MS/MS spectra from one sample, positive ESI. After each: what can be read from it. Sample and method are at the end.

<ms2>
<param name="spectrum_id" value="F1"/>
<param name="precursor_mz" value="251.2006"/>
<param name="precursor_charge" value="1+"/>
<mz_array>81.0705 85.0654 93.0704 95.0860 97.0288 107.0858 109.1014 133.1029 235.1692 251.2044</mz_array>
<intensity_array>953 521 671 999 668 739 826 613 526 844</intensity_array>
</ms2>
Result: Ranked ion formulas (unconfirmed): C16H27O2+ (77% of fragment height). Under C16H27O2+: fragment formulas: 235.1692 C15H23O2+, 109.1014 C8H13+, 107.0858 C8H11+, 97.0288 C5H5O2+, 95.0860 C7H11+, 93.0704 C7H9+, 85.0654 C5H9O+, 81.0705 C6H9+. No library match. Retention time: 261 s.

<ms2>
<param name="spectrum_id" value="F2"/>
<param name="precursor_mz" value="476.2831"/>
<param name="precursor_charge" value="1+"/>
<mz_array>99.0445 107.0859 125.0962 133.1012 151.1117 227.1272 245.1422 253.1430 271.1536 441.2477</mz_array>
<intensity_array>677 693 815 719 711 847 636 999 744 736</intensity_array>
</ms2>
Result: Ion formula probably C23H42NO9+. This scan alone may not settle the call. (p = 0.65). Retention time: 262 s.
Fragment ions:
  99.0445 C5H7O2+
  107.0859 C8H11+
  133.1012 C10H13+
  151.1117 C10H15O+
  227.1272 C12H19O4+
  245.1422 C15H19NO2+•
  253.1430 C14H21O4+
  271.1536 C14H23O5+
  441.2477 C23H37O8+ (H2O + NH3 lost)

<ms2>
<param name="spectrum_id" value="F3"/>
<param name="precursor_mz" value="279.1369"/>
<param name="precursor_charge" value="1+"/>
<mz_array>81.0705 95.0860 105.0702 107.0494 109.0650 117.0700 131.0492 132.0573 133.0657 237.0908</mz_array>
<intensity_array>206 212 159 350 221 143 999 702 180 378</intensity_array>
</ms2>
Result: Neutral losses: C3H6 to 237.0908. By mass alone: 117.0700 C9H9+, 109.0650 C7H9O+, 107.0494 C7H7O+, 105.0702 C8H9+, 95.0860 C7H11+, 81.0705 C6H9+. Ranked ion formulas (unconfirmed): C11H23N2O4S+ (73% of fragment height); C19H19O2+ (73% of fragment height). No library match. Retention time: 263 s.

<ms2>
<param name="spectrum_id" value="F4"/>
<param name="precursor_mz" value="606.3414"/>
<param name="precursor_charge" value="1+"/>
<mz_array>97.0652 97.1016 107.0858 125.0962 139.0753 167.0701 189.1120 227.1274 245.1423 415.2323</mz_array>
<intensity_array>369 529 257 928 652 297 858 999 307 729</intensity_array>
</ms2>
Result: By mass alone: 107.0858 C8H11+, 97.1016 C7H13+, 97.0652 C6H9O+. No formula scored well. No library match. Retention time: 263 s.

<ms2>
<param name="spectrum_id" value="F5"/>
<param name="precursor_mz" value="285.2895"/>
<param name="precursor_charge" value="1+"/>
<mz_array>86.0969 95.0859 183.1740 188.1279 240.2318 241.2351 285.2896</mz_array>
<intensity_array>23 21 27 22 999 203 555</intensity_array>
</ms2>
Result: Likely N-[3-(Dimethylamino)propyl]dodecanamide, CCCCCCCCCCCC(=O)NCCCN(C)C or a close isomer (C17H36N2O, [M+H]+). (p = 0.90). Retention time: 264 s.
Fragment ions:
  240.2318 C15H30NO+ (C2H7N lost)
  285.2896 precursor
Possible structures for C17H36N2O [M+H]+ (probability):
  N-[3-(Dimethylamino)propyl]dodecanamide, CCCCCCCCCCCC(=O)NCCCN(C)C 90%
  other 10%

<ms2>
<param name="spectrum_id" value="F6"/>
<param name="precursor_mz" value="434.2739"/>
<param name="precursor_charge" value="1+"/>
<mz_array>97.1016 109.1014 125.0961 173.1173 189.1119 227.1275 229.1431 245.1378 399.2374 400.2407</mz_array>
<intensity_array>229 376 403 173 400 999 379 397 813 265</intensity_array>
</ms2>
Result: Likely formula C21H36O8 ([M+NH4]+, ion C21H40NO8+). (p = 0.99). Retention time: 264 s.
Fragment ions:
  97.1016 C7H13+
  109.1014 C8H13+
  173.1173 C9H17O3+
  189.1119 C9H17O4+
  227.1275 C12H19O4+
  229.1431 C12H21O4+
  245.1378 C12H21O5+ (C9H19NO3 lost)
  399.2374 C21H35O7+ (H2O + NH3 lost)

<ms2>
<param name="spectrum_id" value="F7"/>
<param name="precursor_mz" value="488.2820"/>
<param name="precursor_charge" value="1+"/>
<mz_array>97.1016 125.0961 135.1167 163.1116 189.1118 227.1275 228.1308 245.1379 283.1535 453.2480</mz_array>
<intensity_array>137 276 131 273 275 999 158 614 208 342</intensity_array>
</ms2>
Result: By mass alone: 163.1116 C11H15O+, 135.1167 C10H15+, 97.1016 C7H13+. No formula scored well. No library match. Retention time: 264 s.

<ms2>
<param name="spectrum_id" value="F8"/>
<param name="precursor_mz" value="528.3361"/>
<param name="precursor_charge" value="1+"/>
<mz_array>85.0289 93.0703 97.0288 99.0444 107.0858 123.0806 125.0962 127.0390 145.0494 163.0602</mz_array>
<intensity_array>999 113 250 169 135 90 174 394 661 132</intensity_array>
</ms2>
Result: Tentatively CCCCCCCCCCCCOC1OC(CO)C(OC2OC(CO)C(O)C(O)C2O)C(O)C1O or a related isomer (C24H46O11, [M+NH4]+). (p = 0.58). Retention time: 264 s.
Fragment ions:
  85.0289 C4H5O2+
  93.0703 C7H9+
  97.0288 C5H5O2+
  99.0444 C5H7O2+
  107.0858 C8H11+
  127.0390 C6H7O3+
  145.0494 C6H9O4+
  163.0602 C6H11O5+
Possible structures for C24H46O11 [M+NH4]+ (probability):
  CCCCCCCCCCCCOC1OC(COC2OC(CO)C(O)C(O)C2O)C(O)C(O)C1O 6%
  CCCCCCCCCCCCOC1OC(CO)C(OC2OC(CO)C(O)C(O)C2O)C(O)C1O 4%
  other 90%

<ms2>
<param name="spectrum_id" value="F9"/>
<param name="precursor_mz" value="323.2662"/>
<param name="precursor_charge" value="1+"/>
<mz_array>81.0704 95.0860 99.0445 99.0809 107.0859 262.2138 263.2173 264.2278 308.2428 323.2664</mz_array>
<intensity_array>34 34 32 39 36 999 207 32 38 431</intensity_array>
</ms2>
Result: Likely lauramidopropyl dimethylamine oxide, CCCCCCCCCCCC(=O)NCCC[N+](C)(C)[O-] or a close isomer (C17H36N2O2, [M+Na]+). Another ion of the same compound would help confirm this. (p = 0.71). Retention time: 265 s.
Fragment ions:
  262.2138 C15H29NNaO+ (C2H7NO lost)
  323.2664 precursor

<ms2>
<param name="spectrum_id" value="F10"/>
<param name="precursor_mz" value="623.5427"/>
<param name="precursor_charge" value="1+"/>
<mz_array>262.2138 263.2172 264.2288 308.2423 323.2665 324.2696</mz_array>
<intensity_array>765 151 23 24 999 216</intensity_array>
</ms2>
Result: Ion formula probably C34H72N4NaO4+. (p = 0.51). Retention time: 265 s.
Fragment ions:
  262.2138 C15H29NNaO+

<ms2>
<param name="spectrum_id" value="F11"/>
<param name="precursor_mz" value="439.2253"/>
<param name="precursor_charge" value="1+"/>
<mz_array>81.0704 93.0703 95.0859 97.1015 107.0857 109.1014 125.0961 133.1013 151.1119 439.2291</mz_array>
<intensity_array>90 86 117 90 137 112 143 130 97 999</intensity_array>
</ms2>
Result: By mass alone: 151.1119 C10H15O+, 133.1013 C10H13+, 109.1014 C8H13+, 107.0857 C8H11+, 97.1015 C7H13+, 95.0859 C7H11+, 93.0703 C7H9+, 81.0704 C6H9+. No formula scored well. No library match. Retention time: 265 s.

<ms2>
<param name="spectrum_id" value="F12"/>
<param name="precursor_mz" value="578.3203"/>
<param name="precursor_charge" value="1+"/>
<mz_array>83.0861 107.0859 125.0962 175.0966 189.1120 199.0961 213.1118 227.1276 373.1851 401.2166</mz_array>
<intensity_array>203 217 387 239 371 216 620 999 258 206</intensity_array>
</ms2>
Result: By mass alone: 107.0859 C8H11+, 83.0861 C6H11+. No formula scored well. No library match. Retention time: 266 s.

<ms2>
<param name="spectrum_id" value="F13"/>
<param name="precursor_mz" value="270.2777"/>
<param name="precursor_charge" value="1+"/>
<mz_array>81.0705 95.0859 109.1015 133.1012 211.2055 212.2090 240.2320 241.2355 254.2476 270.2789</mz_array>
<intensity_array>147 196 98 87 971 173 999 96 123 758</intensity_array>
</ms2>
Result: Likely formula C17H36NO ([M]+, ion C17H36NO+). (p = 0.87). Retention time: 266 s.
Fragment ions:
  81.0705 C6H9+ (C11H27NO lost)
  95.0859 C7H11+ (C10H25NO lost)
  109.1015 C8H13+ (C9H23NO lost)
  211.2055 C14H27O+ (C3H9N lost)
  240.2320 C15H30NO+ (C2H6 lost)
  254.2476 C16H32NO+ (CH4 lost)
  270.2789 precursor
Possible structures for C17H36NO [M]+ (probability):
  trimethyl(5-oxotetradecyl)azanium, CCCCCCCCCC(=O)CCCC[N+](C)(C)C 49%
  other 51%

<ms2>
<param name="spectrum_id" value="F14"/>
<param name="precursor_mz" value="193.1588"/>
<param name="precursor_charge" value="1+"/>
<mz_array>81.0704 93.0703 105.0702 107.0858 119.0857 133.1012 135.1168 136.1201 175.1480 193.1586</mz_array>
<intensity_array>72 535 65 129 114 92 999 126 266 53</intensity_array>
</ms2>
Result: Likely formula C13H20O ([M+H]+, ion C13H21O+). (p = 0.79). Retention time: 266 s.
Fragment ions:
  81.0704 C6H9+ (C7H12O lost)
  93.0703 C7H9+ (C6H12O lost)
  105.0702 C8H9+ (C5H12O lost)
  107.0858 C8H11+ (C5H10O lost)
  119.0857 C9H11+ (C4H10O lost)
  133.1012 C10H13+ (C3H8O lost)
  135.1168 C10H15+ (C3H6O lost)
  175.1480 C13H19+ (H2O lost)
  193.1586 precursor
Possible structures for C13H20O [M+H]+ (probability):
  Ionone, CC(=O)C=CC1C(C)=CCCC1(C)C 10%
  1-(3-methyl-6-prop-1-en-2-ylcyclohex-2-en-1-yl)propan-2-one, C=C(C)C1CCC(C)=CC1CC(C)=O 5%
  pseudoionone, CC(=O)C=CC=C(C)CCC=C(C)C 4%
  other 81%

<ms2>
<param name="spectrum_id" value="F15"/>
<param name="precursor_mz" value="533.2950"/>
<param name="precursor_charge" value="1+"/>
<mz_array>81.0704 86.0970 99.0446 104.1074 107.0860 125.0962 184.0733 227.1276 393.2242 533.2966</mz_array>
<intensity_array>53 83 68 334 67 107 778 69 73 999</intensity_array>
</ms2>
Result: By mass alone: 107.0860 C8H11+, 104.1074 C5H14NO+, 99.0446 C5H7O2+, 86.0970 C5H12N+, 81.0704 C6H9+. No formula scored well. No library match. Retention time: 267 s.

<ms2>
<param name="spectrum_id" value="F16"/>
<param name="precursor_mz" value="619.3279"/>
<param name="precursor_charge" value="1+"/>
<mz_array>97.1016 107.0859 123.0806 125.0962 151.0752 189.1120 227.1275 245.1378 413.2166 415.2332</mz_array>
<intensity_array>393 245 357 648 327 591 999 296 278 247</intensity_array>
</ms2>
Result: By mass alone: 107.0859 C8H11+, 97.1016 C7H13+. No formula scored well. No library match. Retention time: 267 s.

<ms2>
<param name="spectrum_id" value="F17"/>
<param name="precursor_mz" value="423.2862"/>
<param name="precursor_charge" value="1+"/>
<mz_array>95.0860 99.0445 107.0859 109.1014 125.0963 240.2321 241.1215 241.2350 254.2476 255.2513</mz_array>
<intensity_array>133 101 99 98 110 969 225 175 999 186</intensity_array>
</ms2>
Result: By mass alone: 109.1014 C8H13+, 107.0859 C8H11+, 99.0445 C5H7O2+, 95.0860 C7H11+. Ranked ion formulas (unconfirmed): C23H39N2O5+ (79% of fragment height). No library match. Retention time: 267 s.

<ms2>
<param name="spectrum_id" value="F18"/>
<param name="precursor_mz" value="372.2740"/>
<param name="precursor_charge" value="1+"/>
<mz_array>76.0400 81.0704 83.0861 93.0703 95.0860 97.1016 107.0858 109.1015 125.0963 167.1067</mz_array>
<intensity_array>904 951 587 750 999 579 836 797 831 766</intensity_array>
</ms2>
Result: Ion formula probably C20H38NO5+. (p = 0.78). Retention time: 267 s.
Fragment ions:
  76.0400 C2H6NO2+
  81.0704 C6H9+
  83.0861 C6H11+
  93.0703 C7H9+
  95.0860 C7H11+
  97.1016 C7H13+
  107.0858 C8H11+
  109.1015 C8H13+
  167.1067 C10H15O2+

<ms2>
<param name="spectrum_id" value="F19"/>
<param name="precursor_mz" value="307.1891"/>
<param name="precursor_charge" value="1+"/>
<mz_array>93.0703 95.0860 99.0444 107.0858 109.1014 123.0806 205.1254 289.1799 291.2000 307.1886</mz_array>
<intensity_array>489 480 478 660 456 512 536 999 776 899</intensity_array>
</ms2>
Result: Neutral losses: H2O to 289.1799. By mass alone: 109.1014 C8H13+, 107.0858 C8H11+, 99.0444 C5H7O2+, 95.0860 C7H11+, 93.0703 C7H9+. No formula scored well. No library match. Retention time: 268 s.

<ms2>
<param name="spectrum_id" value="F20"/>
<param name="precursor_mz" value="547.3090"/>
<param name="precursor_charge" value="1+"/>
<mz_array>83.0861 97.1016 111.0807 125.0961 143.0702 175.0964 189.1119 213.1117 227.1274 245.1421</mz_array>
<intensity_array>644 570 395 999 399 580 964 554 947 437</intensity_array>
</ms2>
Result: Ion formula probably C27H47O11+. Retention time: 268 s.
Fragment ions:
  83.0861 C6H11+
  97.1016 C7H13+
  111.0807 C7H11O+
  143.0702 C7H11O3+
  175.0964 C8H15O4+
  189.1119 C9H17O4+
  213.1117 C11H17O4+
  227.1274 C12H19O4+

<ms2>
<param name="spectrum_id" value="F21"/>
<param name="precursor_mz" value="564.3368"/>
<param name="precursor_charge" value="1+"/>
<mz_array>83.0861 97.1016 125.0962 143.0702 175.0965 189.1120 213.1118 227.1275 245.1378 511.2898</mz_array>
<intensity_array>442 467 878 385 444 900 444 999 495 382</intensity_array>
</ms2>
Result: Ion formula probably C27H50NO11+. Retention time: 269 s.
Fragment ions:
  83.0861 C6H11+
  97.1016 C7H13+
  143.0702 C7H11O3+
  175.0965 C8H15O4+
  189.1120 C9H17O4+
  213.1118 C11H17O4+
  227.1275 C12H19O4+
  245.1378 C12H21O5+
  511.2898 C27H43O9+ (2 H2O + NH3 lost)

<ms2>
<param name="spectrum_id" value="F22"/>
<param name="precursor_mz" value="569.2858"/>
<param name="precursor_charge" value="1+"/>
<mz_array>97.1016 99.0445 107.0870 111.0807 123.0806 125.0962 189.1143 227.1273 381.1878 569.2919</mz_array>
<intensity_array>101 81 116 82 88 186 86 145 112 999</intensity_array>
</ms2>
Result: By mass alone: 111.0807 C7H11O+, 99.0445 C5H7O2+, 97.1016 C7H13+. No formula scored well. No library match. Retention time: 269 s.

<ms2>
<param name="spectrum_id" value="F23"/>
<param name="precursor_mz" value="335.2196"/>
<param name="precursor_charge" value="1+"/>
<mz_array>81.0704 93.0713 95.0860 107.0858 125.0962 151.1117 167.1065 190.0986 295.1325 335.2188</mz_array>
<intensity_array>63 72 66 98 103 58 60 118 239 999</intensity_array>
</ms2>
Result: Likely formula C18H32O4 ([M+Na]+, ion C18H32NaO4+). This scan alone may not settle the call. (p = 0.74). Retention time: 270 s.
Fragment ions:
  81.0704 C6H9+
  95.0860 C7H11+
  107.0858 C8H11+
  151.1117 C10H15O+ (C8H17NaO3 lost)
  167.1065 C10H15O2+ (C8H17NaO2 lost)
  335.2188 precursor

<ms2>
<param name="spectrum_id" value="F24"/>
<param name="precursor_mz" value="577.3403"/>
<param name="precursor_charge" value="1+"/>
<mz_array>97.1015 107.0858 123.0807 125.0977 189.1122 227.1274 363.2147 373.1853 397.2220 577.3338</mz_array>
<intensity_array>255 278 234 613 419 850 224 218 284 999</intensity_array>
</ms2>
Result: By mass alone: 107.0858 C8H11+, 97.1015 C7H13+. No formula scored well. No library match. Retention time: 270 s.

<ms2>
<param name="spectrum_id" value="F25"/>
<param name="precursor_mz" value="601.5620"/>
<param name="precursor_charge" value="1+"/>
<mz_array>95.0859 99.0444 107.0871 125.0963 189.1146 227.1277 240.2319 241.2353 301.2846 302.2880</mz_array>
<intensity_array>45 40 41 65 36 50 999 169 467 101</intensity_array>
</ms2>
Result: Ion formula probably C34H73N4O4+. (p = 0.78). Retention time: 270 s.
Fragment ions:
  95.0859 C7H11+
  227.1277 C12H19O4+
  240.2319 C15H30NO+
  301.2846 C17H37N2O2+
Possible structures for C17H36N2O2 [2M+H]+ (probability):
  lauramidopropyl dimethylamine oxide, CCCCCCCCCCCC(=O)NCCC[N+](C)(C)[O-] 30%
  other 70%

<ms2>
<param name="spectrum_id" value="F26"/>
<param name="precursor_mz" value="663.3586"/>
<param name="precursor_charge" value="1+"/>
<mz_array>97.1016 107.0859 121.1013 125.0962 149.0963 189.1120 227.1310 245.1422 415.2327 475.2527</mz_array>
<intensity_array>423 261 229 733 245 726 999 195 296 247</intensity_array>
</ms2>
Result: Likely formula C32H54O14 ([M+H]+, ion C32H55O14+). (p = 0.89). Retention time: 271 s.
Fragment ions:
  97.1016 C7H13+
  107.0859 C8H11+
  149.0963 C10H13O+
  189.1120 C9H17O4+
  415.2327 C21H35O8+
  475.2527 C23H39O10+ (C9H16O4 lost)

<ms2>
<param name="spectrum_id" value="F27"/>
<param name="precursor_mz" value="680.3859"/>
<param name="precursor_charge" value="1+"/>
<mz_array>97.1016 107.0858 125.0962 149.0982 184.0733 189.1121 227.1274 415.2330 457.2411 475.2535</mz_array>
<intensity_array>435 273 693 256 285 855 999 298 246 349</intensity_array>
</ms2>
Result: Ion formula probably C32H58NO14+. Retention time: 271 s.
Fragment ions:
  97.1016 C7H13+
  107.0858 C8H11+
  184.0733 C9H12O4+•
  189.1121 C9H17O4+
  227.1274 C12H19O4+
  415.2330 C21H35O8+
  475.2535 C23H39O10+

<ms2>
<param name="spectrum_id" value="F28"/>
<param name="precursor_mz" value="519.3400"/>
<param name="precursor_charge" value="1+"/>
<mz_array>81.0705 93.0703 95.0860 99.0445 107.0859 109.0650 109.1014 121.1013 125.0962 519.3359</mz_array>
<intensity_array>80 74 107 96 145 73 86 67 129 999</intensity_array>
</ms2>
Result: By mass alone: 109.1014 C8H13+, 109.0650 C7H9O+, 107.0859 C8H11+, 99.0445 C5H7O2+, 95.0860 C7H11+, 93.0703 C7H9+, 81.0705 C6H9+. No formula scored well. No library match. Retention time: 271 s.

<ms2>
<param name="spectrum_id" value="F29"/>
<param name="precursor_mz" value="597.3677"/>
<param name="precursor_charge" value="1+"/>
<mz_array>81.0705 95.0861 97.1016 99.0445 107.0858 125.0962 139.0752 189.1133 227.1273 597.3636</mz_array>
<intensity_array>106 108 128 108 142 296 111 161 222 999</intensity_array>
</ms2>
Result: By mass alone: 107.0858 C8H11+, 99.0445 C5H7O2+, 97.1016 C7H13+, 95.0861 C7H11+, 81.0705 C6H9+. No formula scored well. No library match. Retention time: 272 s.

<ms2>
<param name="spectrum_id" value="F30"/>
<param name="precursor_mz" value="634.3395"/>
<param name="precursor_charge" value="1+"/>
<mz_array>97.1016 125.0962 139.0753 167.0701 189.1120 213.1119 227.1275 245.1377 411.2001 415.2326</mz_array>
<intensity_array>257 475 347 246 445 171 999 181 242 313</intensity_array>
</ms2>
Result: Ion formula probably C30H52NO13+. (p = 0.69). Retention time: 272 s.
Fragment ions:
  97.1016 C7H13+
  139.0753 C8H11O2+
  167.0701 C9H11O3+
  189.1120 C9H17O4+
  213.1119 C11H17O4+
  227.1275 C12H19O4+
  245.1377 C12H21O5+
  415.2326 C21H35O8+

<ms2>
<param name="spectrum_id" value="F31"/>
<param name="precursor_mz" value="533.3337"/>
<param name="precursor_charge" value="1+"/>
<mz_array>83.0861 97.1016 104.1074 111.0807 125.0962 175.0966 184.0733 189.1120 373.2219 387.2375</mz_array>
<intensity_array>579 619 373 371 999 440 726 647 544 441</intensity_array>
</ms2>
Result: By mass alone: 111.0807 C7H11O+, 104.1074 C5H14NO+, 97.1016 C7H13+, 83.0861 C6H11+. Ranked ion formulas (unconfirmed): C28H45N4O6+ (93% of fragment height). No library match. Retention time: 272 s.

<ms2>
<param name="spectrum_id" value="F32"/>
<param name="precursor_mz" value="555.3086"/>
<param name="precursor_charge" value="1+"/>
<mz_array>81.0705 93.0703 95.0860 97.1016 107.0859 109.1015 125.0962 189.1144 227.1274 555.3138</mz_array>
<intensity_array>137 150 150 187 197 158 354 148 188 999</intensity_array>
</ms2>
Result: By mass alone: 109.1015 C8H13+, 107.0859 C8H11+, 97.1016 C7H13+, 95.0860 C7H11+, 93.0703 C7H9+, 81.0705 C6H9+. No formula scored well. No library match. Retention time: 272 s.

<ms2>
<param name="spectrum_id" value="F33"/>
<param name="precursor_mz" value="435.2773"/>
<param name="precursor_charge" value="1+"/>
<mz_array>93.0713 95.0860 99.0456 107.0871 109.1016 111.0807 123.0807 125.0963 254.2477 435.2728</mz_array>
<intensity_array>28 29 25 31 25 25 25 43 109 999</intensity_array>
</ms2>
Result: Ion formula probably C21H40NO8+. The selected precursor is its M+1 isotope peak. (p = 0.64). Retention time: 272 s.

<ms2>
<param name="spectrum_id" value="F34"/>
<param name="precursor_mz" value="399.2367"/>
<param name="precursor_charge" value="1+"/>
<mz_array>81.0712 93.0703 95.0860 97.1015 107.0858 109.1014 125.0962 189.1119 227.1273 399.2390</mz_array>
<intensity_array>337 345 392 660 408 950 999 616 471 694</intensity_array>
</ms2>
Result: Ion formula probably C21H35O7+. This scan alone may not settle the call. (p = 0.62). Retention time: 273 s.
Fragment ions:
  93.0703 C7H9+
  95.0860 C7H11+
  97.1015 C7H13+
  107.0858 C8H11+
  109.1014 C8H13+
  189.1119 C9H17O4+
  227.1273 C12H19O4+ (C9H16O3 lost)
  399.2390 precursor

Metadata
Listed for the study as a whole: Homo sapiens, environmental samples
MS platform: Orbitrap (Q-Exactive)
Study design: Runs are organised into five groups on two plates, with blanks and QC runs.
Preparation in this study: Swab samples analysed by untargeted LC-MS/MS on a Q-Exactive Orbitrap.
Material: swab
